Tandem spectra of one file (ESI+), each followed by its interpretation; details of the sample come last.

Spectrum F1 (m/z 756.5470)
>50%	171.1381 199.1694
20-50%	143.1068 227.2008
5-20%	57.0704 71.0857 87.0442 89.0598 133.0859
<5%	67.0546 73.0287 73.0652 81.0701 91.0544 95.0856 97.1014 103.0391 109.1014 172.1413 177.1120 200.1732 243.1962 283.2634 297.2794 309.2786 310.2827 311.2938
Tentatively CCCCCCCCCC(=O)OCCOCCOCCOCCOCCOCCOCCOCCOCCOCCOC(=O)CCCCCCC (C38H74O13, [M+NH4]+). RT = 498 s.
Peak formulas, by exact mass: 309.2786 = C20H37O2+; 283.2634 = C18H35O2+; 227.2008 = C14H27O2+; 199.1694 = C12H23O2+; 171.1381 = C10H19O2+; 143.1068 = C8H15O2+; 89.0598 = C4H9O2+; 87.0442 = C4H7O2+; 71.0857 = C5H11+; 57.0704 = C4H9+
Chance of each structure for C38H74O13 [M+NH4]+: CCCCCCCCCC(=O)OCCOCCOCCOCCOCCOCCOCCOCCOCCOCCOC(=O)CCCCCCC, p=0.53; CCCCCCCCCCCC(=O)OCCOCCOCCOCCOCCOCCOCCOCCOCCOCCOC(=O)CCCCC, p=0.09; CCCCCCCCCC(=O)OCCOCCOCCOCCOCCOCCOCCOCCOCCOCCOC(=O)C(CC)CCCC, p=0.09; other, p=0.29

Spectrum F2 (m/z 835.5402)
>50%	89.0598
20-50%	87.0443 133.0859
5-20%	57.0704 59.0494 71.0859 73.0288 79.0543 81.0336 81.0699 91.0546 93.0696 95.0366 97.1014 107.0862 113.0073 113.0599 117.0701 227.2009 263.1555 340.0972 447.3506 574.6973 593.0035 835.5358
Low-mass fragments fit 117.0701 C9H9+, 113.0599 C6H9O2+, 107.0862 C8H11+, 97.1014 C7H13+, 93.0696 C7H9+, 91.0546 C7H7+, 89.0598 C4H9O2+, 87.0443 C4H7O2+, 81.0699 C6H9+, 81.0336 C5H5O+, 79.0543 C6H7+, 73.0288 C3H5O2+, 71.0859 C5H11+, 59.0494 C3H7O+, 57.0704 C4H9+. RT = 508 s

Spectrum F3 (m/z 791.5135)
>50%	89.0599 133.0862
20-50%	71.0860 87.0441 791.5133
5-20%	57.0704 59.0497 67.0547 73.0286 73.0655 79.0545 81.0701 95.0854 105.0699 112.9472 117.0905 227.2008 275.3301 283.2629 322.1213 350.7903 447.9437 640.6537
Low-mass fragments fit 105.0699 C8H9+, 95.0854 C7H11+, 89.0599 C4H9O2+, 87.0441 C4H7O2+, 81.0701 C6H9+, 79.0545 C6H7+, 73.0655 C4H9O+, 73.0286 C3H5O2+, 71.0860 C5H11+, 67.0547 C5H7+, 59.0497 C3H7O+, 57.0704 C4H9+. RT = 510 s

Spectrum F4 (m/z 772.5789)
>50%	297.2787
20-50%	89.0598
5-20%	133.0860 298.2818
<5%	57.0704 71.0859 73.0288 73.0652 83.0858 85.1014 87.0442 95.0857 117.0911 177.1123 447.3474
Likely formula C39H78O13 ([M+NH4]+, ion C39H82NO13+). RT = 507 s.
Peak formulas, by exact mass: 297.2787 = C19H37O2+; 89.0598 = C4H9O2+
Chance of each structure for C39H78O13 [M+NH4]+: CCCCCCCCCCCCCCCCC(=O)OCCOCCOCCOCCOCCOCCOCCOCCOCCOCCOCCO (in silico), p=0.19; other, p=0.81

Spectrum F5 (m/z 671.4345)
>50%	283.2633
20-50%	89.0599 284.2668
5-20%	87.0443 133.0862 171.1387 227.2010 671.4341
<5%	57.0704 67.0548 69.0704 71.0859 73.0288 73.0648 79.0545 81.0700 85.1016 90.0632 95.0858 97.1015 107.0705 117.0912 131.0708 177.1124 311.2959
Best ion formula, uncertain: C34H64NaO11+. RT = 498 s.
Peak formulas, by exact mass: 671.4341 = C34H64NaO11+ precursor; 283.2633 = C18H35O2+; 227.2010 = C14H27O2+; 171.1387 = C10H19O2+; 89.0599 = C4H9O2+; 87.0443 = C4H7O2+; 57.0704 = C4H9+
Chance of each structure for C34H64O11 [M+Na]+: CCCCCCCCC=CCCCCCCCC(=O)OCCOCCOCCOCCOCCOCCOCCOCC(=O)O (in silico), p=0.17; other, p=0.83

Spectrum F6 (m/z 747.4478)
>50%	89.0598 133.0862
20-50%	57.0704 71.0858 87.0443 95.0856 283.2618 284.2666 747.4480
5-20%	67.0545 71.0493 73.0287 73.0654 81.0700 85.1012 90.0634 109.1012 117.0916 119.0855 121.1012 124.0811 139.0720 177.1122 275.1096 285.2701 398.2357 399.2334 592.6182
Low-mass fragments fit 121.1012 C9H13+, 119.0855 C9H11+, 117.0916 C6H13O2+, 109.1012 C8H13+, 95.0856 C7H11+, 89.0598 C4H9O2+, 87.0443 C4H7O2+, 85.1012 C6H13+, 81.0700 C6H9+, 73.0654 C4H9O+, 73.0287 C3H5O2+, 71.0858 C5H11+, 71.0493 C4H7O+, 67.0545 C5H7+, 57.0704 C4H9+. RT = 486 s

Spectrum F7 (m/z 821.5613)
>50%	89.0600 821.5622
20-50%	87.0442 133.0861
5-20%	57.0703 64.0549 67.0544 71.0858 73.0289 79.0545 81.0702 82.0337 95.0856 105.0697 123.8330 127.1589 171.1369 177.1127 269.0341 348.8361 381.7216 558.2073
Likely formula C41H82O14 ([M+Na]+, ion C41H82NaO14+). Another ion of the same compound would help confirm this. RT = 505 s.
Peak formulas, by exact mass: 821.5622 = C41H82NaO14+ precursor; 105.0697 = C8H9+; 95.0856 = C7H11+; 89.0600 = C4H9O2+; 87.0442 = C4H7O2+; 81.0702 = C6H9+; 79.0545 = C6H7+; 73.0289 = C3H5O2+; 71.0858 = C5H11+; 67.0544 = C5H7+; 57.0703 = C4H9+

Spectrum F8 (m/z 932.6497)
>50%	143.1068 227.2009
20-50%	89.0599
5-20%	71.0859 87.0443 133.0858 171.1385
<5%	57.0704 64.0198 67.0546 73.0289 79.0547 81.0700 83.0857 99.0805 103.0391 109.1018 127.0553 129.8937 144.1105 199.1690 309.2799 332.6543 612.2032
Low-mass fragments fit 171.1385 C10H19O2+, 143.1068 C8H15O2+, 89.0599 C4H9O2+, 87.0443 C4H7O2+, 71.0859 C5H11+. RT = 489 s

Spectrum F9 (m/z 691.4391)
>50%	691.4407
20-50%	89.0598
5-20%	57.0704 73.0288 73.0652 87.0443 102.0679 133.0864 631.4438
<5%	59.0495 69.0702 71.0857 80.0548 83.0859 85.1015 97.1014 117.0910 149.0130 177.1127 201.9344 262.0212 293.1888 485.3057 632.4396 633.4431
Low-mass fragments fit 117.0910 C6H13O2+, 97.1014 C7H13+, 89.0598 C4H9O2+, 87.0443 C4H7O2+, 85.1015 C6H13+, 83.0859 C6H11+, 73.0652 C4H9O+, 73.0288 C3H5O2+, 71.0857 C5H11+, 57.0704 C4H9+. RT = 491 s

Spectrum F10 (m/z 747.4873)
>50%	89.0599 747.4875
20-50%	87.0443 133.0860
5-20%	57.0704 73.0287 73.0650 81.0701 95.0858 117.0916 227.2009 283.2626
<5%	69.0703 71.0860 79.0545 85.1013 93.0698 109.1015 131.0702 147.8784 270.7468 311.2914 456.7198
Candidate ion formulas, none certain: C39H71O13+ (score 0.23, explains 91%). Low-mass fragments fit 131.0702 C6H11O3+, 117.0916 C6H13O2+, 109.1015 C8H13+, 95.0858 C7H11+, 89.0599 C4H9O2+, 87.0443 C4H7O2+, 85.1013 C6H13+, 81.0701 C6H9+, 79.0545 C6H7+, 73.0650 C4H9O+, 73.0287 C3H5O2+, 71.0860 C5H11+, 69.0703 C5H9+, 57.0704 C4H9+. RT = 511 s

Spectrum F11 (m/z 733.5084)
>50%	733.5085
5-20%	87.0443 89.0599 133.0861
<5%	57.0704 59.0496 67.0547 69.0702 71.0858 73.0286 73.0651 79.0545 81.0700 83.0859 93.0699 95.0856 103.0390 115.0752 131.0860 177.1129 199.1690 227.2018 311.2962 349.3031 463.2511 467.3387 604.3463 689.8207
Likely formula C37H74O12 ([M+Na]+, ion C37H74NaO12+). Another ion of the same compound would help confirm this. RT = 508 s.
Peak formulas, by exact mass: 733.5085 = C37H74NaO12+ precursor; 463.2511 = C20H40NaO10+; 311.2962 = C20H39O2+; 227.2018 = C14H27O2+; 199.1690 = C12H23O2+; 131.0860 = C10H11+; 115.0752 = C6H11O2+; 103.0390 = C4H7O3+; 95.0856 = C7H11+; 93.0699 = C7H9+; 89.0599 = C4H9O2+; 87.0443 = C4H7O2+; 83.0859 = C6H11+; 81.0700 = C6H9+; 79.0545 = C6H7+; 73.0651 = C4H9O+; 73.0286 = C3H5O2+; 71.0858 = C5H11+; 69.0702 = C5H9+; 67.0547 = C5H7+; 59.0496 = C3H7O+; 57.0704 = C4H9+

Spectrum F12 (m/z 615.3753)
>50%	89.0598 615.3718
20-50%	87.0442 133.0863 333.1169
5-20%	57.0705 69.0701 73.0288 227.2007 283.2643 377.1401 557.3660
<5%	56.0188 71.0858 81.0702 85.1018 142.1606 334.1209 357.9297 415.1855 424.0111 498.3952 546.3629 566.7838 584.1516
Low-mass fragments fit 89.0598 C4H9O2+, 87.0442 C4H7O2+, 85.1018 C6H13+, 81.0702 C6H9+, 73.0288 C3H5O2+, 71.0858 C5H11+, 69.0701 C5H9+, 57.0705 C4H9+. RT = 488 s

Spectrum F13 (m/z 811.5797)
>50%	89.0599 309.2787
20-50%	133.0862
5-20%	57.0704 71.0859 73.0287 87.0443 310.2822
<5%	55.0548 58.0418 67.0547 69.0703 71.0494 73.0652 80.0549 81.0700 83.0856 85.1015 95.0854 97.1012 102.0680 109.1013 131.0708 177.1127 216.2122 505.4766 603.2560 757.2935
[M+H]+ of C42H82O14; a weak lead is CCCCCCCCC=CCCCCCCCC(=O)OCCOCCOCCOCCOCCOCCOCCOCCOCCOCCOCCOCCO or something close to it. RT = 494 s.
Peak formulas, by exact mass: 309.2787 = C20H37O2+; 89.0599 = C4H9O2+; 87.0443 = C4H7O2+; 73.0287 = C3H5O2+; 71.0859 = C5H11+; 67.0547 = C5H7+; 57.0704 = C4H9+
Chance of each structure for C42H82O14 [M+H]+: CCCCCCCCC=CCCCCCCCC(=O)OCCOCCOCCOCCOCCOCCOCCOCCOCCOCCOCCOCCO, p=0.59; CCCCCCCCC=CCCCCCCCC(=O)C(O)COCCOCCOCCOCCOCCOCCOCCOCCOCCOCCOCCO, p=0.04; other, p=0.37

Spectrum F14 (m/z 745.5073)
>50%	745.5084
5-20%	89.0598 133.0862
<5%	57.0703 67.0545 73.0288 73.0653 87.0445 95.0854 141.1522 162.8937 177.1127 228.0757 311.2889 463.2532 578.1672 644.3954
Best ion formula, uncertain: C38H74NaO12+. RT = 497 s.
Peak formulas, by exact mass: 745.5084 = C38H74NaO12+ precursor; 95.0854 = C7H11+; 89.0598 = C4H9O2+; 87.0445 = C4H7O2+; 73.0653 = C4H9O+; 73.0288 = C3H5O2+; 67.0545 = C5H7+; 57.0703 = C4H9+

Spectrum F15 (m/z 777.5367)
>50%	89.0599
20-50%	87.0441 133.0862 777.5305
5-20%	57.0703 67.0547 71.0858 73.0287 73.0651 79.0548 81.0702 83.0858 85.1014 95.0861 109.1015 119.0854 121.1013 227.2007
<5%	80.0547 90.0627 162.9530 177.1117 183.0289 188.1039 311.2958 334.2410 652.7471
Low-mass fragments fit 121.1013 C9H13+, 119.0854 C9H11+, 109.1015 C8H13+, 95.0861 C7H11+, 89.0599 C4H9O2+, 87.0441 C4H7O2+, 85.1014 C6H13+, 83.0858 C6H11+, 81.0702 C6H9+, 79.0548 C6H7+, 73.0651 C4H9O+, 73.0287 C3H5O2+, 71.0858 C5H11+, 67.0547 C5H7+, 57.0703 C4H9+. RT = 503 s

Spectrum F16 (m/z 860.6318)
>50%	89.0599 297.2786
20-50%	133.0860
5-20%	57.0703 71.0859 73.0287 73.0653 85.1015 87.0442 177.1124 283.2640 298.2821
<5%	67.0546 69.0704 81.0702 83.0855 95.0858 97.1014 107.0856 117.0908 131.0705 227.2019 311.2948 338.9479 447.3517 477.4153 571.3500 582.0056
Likely formula C43H86O15 ([M+NH4]+, ion C43H90NO15+). RT = 504 s.
Peak formulas, by exact mass: 297.2786 = C19H37O2+; 283.2640 = C18H35O2+; 89.0599 = C4H9O2+; 87.0442 = C4H7O2+; 85.1015 = C6H13+; 73.0653 = C4H9O+; 73.0287 = C3H5O2+; 71.0859 = C5H11+; 57.0703 = C4H9+
Chance of each structure for C43H86O15 [M+NH4]+: CCCCCCCCCCCCCCCCC(=O)OCCOCCOCCOCCOCCOCCOCCOCCOCCOCCOCCOCCOCCO (in silico), p=0.18; other, p=0.82

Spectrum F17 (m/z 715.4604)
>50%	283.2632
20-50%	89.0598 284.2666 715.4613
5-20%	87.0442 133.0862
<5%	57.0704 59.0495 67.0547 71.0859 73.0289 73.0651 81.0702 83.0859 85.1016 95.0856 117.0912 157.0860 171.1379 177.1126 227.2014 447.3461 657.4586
Low-mass fragments fit 89.0598 C4H9O2+, 87.0442 C4H7O2+. RT = 495 s

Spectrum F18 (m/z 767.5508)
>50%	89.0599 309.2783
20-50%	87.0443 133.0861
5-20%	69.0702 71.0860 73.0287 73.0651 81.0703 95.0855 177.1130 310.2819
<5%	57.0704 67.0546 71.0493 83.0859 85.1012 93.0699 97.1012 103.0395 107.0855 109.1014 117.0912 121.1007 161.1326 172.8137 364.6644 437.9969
Best ion formula, uncertain: C40H79O13+. RT = 496 s.
Peak formulas, by exact mass: 309.2783 = C20H37O2+; 97.1012 = C7H13+; 95.0855 = C7H11+; 89.0599 = C4H9O2+; 87.0443 = C4H7O2+; 81.0703 = C6H9+; 73.0651 = C4H9O+; 73.0287 = C3H5O2+; 71.0860 = C5H11+; 69.0702 = C5H9+; 57.0704 = C4H9+
Chance of each structure for C40H78O13 [M+H]+: CCCCCCCCC=CCCCCCCCC(=O)OCCOCCOCCOCCOCCOCCOCCOCCOCCOCCOCCO (in silico), p=0.14; other, p=0.86

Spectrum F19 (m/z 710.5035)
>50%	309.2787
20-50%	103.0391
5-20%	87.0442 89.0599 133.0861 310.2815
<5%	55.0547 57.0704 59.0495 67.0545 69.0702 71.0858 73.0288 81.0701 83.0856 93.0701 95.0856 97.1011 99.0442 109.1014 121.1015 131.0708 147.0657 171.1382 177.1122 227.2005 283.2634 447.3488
Candidate ion formulas, none certain: C36H72NO12+ (score 0.28, explains 92%). Low-mass fragments fit 103.0391 C4H7O3+, 89.0599 C4H9O2+, 87.0442 C4H7O2+. RT = 496 s

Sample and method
MS platform: Q Exactive
Study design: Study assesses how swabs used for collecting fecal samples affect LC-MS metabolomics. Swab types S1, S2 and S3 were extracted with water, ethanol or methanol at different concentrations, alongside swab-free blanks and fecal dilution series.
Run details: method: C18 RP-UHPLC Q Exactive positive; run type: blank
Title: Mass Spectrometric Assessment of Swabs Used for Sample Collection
Keywords: Swab, metabolomics, GNPS, feces
